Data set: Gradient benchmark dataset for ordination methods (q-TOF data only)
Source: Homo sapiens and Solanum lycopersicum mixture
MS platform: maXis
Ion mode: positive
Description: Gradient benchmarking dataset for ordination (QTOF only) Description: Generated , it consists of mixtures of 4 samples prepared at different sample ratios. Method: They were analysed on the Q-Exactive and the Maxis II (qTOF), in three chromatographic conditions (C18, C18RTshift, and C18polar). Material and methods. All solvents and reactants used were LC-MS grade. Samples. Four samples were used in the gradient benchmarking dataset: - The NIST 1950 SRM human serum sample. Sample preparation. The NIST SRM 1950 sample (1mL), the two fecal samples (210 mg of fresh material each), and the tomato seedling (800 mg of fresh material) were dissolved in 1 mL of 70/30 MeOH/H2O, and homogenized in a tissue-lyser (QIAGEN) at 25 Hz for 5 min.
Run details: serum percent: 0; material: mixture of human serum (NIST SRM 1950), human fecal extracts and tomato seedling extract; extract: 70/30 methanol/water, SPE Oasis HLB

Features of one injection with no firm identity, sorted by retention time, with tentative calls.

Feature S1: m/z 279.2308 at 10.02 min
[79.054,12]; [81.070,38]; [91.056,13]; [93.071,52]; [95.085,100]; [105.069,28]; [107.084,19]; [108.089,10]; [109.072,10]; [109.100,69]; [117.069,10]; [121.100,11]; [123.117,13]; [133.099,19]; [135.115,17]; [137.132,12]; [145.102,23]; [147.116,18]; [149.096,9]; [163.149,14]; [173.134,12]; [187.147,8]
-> Low-mass fragments fit 149.096 C10H13O+, 147.116 C11H15+, 137.132 C10H17+, 123.117 C9H15+, 121.100 C9H13+, 105.069 C8H9+, 95.085 C7H11+, 81.070 C6H9+, 79.054 C6H7+. No formula scored well. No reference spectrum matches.

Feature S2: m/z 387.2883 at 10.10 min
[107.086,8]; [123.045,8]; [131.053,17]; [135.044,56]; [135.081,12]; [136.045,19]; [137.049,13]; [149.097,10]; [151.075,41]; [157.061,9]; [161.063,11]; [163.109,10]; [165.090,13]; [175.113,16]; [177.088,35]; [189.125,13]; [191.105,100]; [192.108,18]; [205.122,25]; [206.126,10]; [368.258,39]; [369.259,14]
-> Low-mass fragments fit 157.061 C6H9N2O3+. No formula scored well. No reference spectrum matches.

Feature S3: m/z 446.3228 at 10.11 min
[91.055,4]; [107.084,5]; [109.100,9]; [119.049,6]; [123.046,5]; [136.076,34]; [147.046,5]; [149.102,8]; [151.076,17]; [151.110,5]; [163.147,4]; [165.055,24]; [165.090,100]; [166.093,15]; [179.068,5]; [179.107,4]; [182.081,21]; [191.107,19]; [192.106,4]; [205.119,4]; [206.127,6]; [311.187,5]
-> Tentative composition C27H44NO4+. This scan alone may not settle the call. (p = 0.83).
Peaks:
- m/z 91.055 C7H7+
- m/z 109.100 C8H13+
- m/z 119.049 C8H7O+
- m/z 136.076 C8H10NO+
- m/z 151.110 C10H15O+
- m/z 165.090 C10H13O2+
- m/z 182.081 C9H12NO3+
- m/z 191.107 C12H15O2+

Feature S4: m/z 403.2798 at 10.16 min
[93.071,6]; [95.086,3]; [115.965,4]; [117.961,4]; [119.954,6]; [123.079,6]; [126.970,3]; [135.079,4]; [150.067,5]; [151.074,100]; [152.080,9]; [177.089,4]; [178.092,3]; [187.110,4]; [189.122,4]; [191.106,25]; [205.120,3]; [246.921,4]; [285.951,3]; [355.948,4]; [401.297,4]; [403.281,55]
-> Composition C23H40NaO4+; not identified further. Another ion of the same compound would help confirm this.

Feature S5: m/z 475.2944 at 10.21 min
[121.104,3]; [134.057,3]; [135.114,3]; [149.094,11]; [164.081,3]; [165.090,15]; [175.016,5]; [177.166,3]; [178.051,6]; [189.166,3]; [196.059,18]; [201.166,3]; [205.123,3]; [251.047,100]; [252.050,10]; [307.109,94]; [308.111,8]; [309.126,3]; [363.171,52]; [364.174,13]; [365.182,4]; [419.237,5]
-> Ion C28H44O4P+, likely [M+H]+ of C28H43O4P; structure open. This scan alone may not settle the call. (p = 0.83).
Candidates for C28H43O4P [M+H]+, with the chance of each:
- bis(2,4-ditert-butylphenyl) hydrogen phosphate, CC(C)(C)c1ccc(OP(=O)(O)Oc2ccc(C(C)(C)C)cc2C(C)(C)C)c(C(C)(C)C)c1 30%
- bis(2,6-ditert-butylphenyl) hydrogen phosphate, CC(C)(C)c1cccc(C(C)(C)C)c1OP(=O)(O)Oc1c(C(C)(C)C)cccc1C(C)(C)C 6%
- CC(C)(C)CC(C)(C)c1ccc(OP(=O)(O)Oc2ccc(C(C)(C)CC(C)(C)C)cc2)cc1 3%
- bis(3,5-ditert-butylphenyl) hydrogen phosphate, CC(C)(C)c1cc(OP(=O)(O)Oc2cc(C(C)(C)C)cc(C(C)(C)C)c2)cc(C(C)(C)C)c1 3%
- none of these 58%
Peaks:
- m/z 175.016 C6H8O4P+
- m/z 251.047 C12H12O4P+
- m/z 307.109 C16H20O4P+
- m/z 363.171 C20H28O4P+

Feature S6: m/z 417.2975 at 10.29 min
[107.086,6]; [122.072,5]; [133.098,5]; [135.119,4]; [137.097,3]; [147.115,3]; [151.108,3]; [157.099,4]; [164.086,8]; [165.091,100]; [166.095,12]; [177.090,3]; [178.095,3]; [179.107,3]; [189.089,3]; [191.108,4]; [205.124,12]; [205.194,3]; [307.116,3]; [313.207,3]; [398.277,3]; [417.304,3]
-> Ion C26H41O4+, likely [M+H]+ of C26H40O4; structure open. Class: Prenol lipids. (p = 0.79).
Candidates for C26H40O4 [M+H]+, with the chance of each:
- CC(C)=CCCC(C)=CCOCCOCC1(C)CCc2c(C)c(O)c(C)c(C)c2O1 20%
- CC(=CCCCCC(C)C(=O)O)CCCC1(C)CCc2c(C)c(O)c(C)c(C)c2O1 4%
- none of these 76%
Peaks:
- m/z 165.091 C10H13O2+
- m/z 417.304 precursor

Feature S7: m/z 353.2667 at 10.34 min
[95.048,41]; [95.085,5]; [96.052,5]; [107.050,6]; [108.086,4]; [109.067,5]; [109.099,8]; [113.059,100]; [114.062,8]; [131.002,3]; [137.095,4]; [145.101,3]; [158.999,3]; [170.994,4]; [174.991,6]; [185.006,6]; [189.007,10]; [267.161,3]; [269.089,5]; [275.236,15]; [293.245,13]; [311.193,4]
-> Composition C21H37O4+; not identified further. This scan alone may not settle the call. (p = 0.94).
Peaks:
- m/z 95.048 C6H7O+
- m/z 95.085 C7H11+
- m/z 107.050 C7H7O+
- m/z 113.059 C6H9O2+
- m/z 137.095 C9H13O+
- m/z 275.236 C19H31O+

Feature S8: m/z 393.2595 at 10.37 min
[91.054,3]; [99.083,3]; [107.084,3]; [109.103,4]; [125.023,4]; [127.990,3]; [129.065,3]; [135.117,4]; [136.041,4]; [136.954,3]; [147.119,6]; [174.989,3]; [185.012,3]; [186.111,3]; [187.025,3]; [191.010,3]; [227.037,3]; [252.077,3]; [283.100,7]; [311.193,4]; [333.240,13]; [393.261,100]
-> Tentative composition C21H38NaO5+.

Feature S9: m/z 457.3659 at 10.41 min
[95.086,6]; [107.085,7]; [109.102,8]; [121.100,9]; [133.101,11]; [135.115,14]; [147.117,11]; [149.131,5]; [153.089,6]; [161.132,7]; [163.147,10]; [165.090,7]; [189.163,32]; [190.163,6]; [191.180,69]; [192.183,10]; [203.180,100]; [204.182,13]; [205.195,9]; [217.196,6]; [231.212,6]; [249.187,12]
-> Tentatively Oleanolic acid, CC1(C)CCC2(C(=O)O)CCC3(C)C(=CCC4C5(C)CCC(O)C(C)(C)C5CCC43C)C2C1 or a related isomer (C30H48O3, [M+H]+). (p = 0.69).
Candidates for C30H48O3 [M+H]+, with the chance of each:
- Oleanolic acid, CC1(C)CCC2(C(=O)O)CCC3(C)C(=CCC4C5(C)CCC(O)C(C)(C)C5CCC43C)C2C1 11%
- Ursolic acid, CC1CCC2(C(=O)O)CCC3(C)C(=CCC4C5(C)CCC(O)C(C)(C)C5CCC43C)C2C1C 11%
- Katonic acid, CC1(C(=O)O)CCC2(C)CCC3(C)C(=CCC4C5(C)CCC(O)C(C)(C)C5CCC43C)C2C1 7%
- Ursolic acid (Malol), CC1CC(C(=O)O)C2CCC3(C)C(=CCC4C5(C)CCC(O)C(C)(C)C5CCC43C)C2C1C 5%
- Oleanolic Acid (Caryophyllin), CC1(C)CC(C(=O)O)C2CCC3(C)C(=CCC4C5(C)CCC(O)C(C)(C)C5CCC43C)C2C1 5%
- none of these 61%
Peaks:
- m/z 95.086 C7H11+
- m/z 107.085 C8H11+
- m/z 109.102 C8H13+
- m/z 121.100 C9H13+
- m/z 133.101 C10H13+
- m/z 147.117 C11H15+
- m/z 161.132 C12H17+
- m/z 163.147 C12H19+
- m/z 165.090 C10H13O2+
- m/z 189.163 C14H21+
- m/z 191.180 C14H23+
- m/z 203.180 C15H23+
- m/z 205.195 C15H25+

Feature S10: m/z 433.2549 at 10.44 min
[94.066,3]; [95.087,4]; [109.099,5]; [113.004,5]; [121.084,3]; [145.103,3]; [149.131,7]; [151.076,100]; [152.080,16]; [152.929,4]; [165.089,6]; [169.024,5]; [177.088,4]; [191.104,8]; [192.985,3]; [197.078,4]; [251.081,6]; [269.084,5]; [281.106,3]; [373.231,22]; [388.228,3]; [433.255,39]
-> Tentative composition C25H37O6+. This scan alone may not settle the call. (p = 0.74).
Peaks:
- m/z 149.131 C11H17+
- m/z 151.076 C9H11O2+
- m/z 433.255 precursor

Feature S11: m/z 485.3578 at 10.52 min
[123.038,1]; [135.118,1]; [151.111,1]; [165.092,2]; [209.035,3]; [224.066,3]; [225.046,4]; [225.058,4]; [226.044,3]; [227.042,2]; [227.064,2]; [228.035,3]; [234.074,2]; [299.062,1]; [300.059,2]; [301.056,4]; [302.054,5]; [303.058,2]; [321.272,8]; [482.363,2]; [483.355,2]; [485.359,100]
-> Composition C29H50NaO4+; not identified further. Another ion of the same compound would help confirm this.

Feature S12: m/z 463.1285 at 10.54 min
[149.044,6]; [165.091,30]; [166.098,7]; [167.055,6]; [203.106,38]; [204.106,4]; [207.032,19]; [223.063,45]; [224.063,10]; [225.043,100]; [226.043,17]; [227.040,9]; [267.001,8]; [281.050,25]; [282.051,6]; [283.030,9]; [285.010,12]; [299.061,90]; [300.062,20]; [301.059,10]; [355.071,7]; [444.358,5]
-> No formula scored well. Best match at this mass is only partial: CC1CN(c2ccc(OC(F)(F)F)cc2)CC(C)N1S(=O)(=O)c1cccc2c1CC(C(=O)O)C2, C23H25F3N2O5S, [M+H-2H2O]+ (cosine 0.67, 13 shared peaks).

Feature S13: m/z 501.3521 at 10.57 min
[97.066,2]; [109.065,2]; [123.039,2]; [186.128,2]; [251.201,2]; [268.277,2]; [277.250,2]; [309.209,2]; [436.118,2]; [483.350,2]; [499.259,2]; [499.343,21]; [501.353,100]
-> Tentative composition C29H50NaO5+. This scan alone may not settle the call.

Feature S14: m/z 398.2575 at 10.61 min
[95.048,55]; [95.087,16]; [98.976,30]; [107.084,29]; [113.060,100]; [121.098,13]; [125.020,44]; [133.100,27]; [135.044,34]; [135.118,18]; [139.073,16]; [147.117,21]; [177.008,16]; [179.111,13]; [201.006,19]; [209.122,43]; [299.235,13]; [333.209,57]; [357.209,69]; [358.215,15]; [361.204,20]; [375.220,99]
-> Low-mass fragments fit 133.100 C10H13+, 113.060 C6H9O2+. No formula scored well. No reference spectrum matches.

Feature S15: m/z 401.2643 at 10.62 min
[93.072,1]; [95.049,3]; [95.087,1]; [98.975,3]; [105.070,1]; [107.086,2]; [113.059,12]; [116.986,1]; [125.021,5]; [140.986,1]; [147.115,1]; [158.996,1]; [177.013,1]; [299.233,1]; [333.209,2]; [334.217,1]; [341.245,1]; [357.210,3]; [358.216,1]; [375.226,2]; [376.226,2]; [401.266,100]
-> Tentative composition C23H38NaO4+. This scan alone may not settle the call. (p = 0.83).
Peaks:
- m/z 95.049 C6H7O+
- m/z 105.070 C8H9+
- m/z 107.086 C8H11+
- m/z 113.059 C6H9O2+
- m/z 125.021 C4H6NaO3+
- m/z 299.233 C19H32NaO+
- m/z 341.245 C21H34NaO2+
- m/z 401.266 precursor

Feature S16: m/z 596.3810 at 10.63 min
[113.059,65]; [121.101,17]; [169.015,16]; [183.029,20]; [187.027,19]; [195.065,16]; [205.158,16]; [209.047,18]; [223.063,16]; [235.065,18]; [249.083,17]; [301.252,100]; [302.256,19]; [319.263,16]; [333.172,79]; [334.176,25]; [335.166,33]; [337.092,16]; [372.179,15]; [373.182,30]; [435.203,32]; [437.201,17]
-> Low-mass fragments fit 121.101 C9H13+. No formula scored well. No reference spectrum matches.

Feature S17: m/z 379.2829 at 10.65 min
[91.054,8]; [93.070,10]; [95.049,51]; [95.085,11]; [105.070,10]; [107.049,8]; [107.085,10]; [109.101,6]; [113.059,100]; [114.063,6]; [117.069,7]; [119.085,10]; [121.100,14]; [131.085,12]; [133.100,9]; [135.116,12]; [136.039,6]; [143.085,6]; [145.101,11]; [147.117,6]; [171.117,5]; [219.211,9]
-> Ion C23H39O4+, likely [M+H]+ of C23H38O4; structure open. (p = 0.71).
Candidates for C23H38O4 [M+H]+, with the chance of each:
- Persenone A, CCCCCC=CCC=CCCCCCC=CC(=O)CC(O)COC(C)=O 49%
- none of these 51%
Peaks:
- m/z 91.054 C7H7+
- m/z 93.070 C7H9+
- m/z 95.049 C6H7O+
- m/z 95.085 C7H11+
- m/z 105.070 C8H9+
- m/z 107.049 C7H7O+
- m/z 107.085 C8H11+
- m/z 109.101 C8H13+
- m/z 113.059 C6H9O2+
- m/z 117.069 C9H9+
- m/z 119.085 C9H11+
- m/z 121.100 C9H13+
- m/z 131.085 C10H11+
- m/z 133.100 C10H13+
- m/z 135.116 C10H15+
- m/z 143.085 C11H11+
- m/z 145.101 C11H13+
- m/z 171.117 C13H15+

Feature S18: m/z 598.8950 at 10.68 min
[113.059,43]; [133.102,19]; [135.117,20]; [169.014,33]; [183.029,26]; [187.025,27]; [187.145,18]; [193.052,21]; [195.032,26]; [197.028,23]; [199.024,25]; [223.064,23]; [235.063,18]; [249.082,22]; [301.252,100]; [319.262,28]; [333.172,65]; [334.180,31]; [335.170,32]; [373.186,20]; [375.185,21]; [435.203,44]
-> Low-mass fragments fit 135.117 C10H15+. No formula scored well. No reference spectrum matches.

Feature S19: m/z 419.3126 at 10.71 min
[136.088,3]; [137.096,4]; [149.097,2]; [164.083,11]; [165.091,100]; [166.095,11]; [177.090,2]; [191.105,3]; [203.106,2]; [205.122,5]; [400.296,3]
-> Ion C26H43O4+, likely [M+H]+ of C26H42O4; structure open. (p = 0.76).
Candidates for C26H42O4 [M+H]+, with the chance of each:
- 11'-Carboxy-alpha-chromanol, Cc1c(C)c2c(c(C)c1O)CCC(C)(CCCC(C)CCCC(C)CCC(=O)O)O2 50%
- CCCCCCOCCCCCCC(=O)C1(C)CCc2c(C)c(O)c(C)c(C)c2O1 3%
- none of these 47%
Peaks:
- m/z 137.096 C9H13O+
- m/z 164.083 C10H12O2+•
- m/z 165.091 C10H13O2+
- m/z 205.122 C13H17O2+

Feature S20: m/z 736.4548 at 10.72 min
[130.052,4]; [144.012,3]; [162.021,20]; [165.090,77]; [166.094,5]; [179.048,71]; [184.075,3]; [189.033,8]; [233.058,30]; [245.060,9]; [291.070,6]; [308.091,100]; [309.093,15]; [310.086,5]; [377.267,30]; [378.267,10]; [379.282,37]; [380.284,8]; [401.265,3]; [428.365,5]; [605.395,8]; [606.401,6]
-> Tentative composition C39H66N3O8S+. (p = 0.60).
Peaks:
- m/z 162.021 C5H8NO3S+
- m/z 165.090 C10H13O2+
- m/z 245.060 C17H9O2+
- m/z 377.267 C23H37O4+
- m/z 378.267 C19H40NO4S+
- m/z 379.282 C23H39O4+
- m/z 428.365 C24H50N3OS+
- m/z 606.401 C31H60NO8S+

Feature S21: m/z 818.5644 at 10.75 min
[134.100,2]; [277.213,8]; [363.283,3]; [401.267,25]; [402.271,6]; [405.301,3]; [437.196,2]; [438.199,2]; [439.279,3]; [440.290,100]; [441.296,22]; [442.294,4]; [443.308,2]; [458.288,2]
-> Tentative composition C45H82NNaO8P+.
Peaks:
- m/z 277.213 C16H30NaO2+
- m/z 401.267 C25H37O4+

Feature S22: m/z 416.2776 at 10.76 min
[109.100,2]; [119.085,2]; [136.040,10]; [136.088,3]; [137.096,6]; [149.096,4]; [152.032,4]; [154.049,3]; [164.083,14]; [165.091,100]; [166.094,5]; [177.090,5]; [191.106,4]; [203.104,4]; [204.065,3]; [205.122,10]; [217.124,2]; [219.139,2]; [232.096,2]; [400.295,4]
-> Tentative composition C25H38NO4+. This scan alone may not settle the call. (p = 0.76).
Peaks:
- m/z 136.040 C7H6NO2+
- m/z 137.096 C9H13O+
- m/z 164.083 C10H12O2+•
- m/z 165.091 C10H13O2+
- m/z 177.090 C11H13O2+
- m/z 191.106 C12H15O2+
- m/z 205.122 C13H17O2+
